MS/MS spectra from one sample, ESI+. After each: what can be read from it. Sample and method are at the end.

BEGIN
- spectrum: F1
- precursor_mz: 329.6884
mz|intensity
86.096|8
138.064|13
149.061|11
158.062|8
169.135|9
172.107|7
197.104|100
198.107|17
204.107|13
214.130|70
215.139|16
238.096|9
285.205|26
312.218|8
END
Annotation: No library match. No formula scored well. Small ions: 86.096 C5H12N+. Retention time: 2.8 min.

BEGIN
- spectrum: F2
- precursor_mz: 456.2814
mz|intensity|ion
116.071|58|C5H10NO2+
171.078|37|C10H9N3+•
181.096|49|C7H11N5O+•
195.076|35|C9H11N2O3+
196.061|100|C9H10NO4+
199.108|61|C9H15N2O3+
199.181|81|C11H23N2O+
209.093|42|C10H13N2O3+
213.088|42|C9H13N2O4+
227.100|17|C8H13N5O3+•
227.175|47|C12H23N2O2+
228.135|26|C10H18N3O3+
230.111|24|
341.215|16|
END
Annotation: Best ion formula, uncertain: C21H38N5O6+. Confidence 0.54. Retention time: 2.8 min.

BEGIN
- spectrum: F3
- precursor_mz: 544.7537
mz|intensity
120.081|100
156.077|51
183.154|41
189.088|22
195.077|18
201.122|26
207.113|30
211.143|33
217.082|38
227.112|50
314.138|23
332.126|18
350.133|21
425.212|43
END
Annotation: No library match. No formula scored well. Small ions: 156.077 C6H10N3O2+, 120.081 C8H10N+. Commonly read as 120.081 (phenylalanine immonium), though other structures fit. Retention time: 2.8 min.

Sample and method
Organism or sample type: Homo sapiens
Acquired on: maXis
Extract: methanol-water (4:1)
Method: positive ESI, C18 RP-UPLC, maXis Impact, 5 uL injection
Material: breast milk
Clinical group: healthy
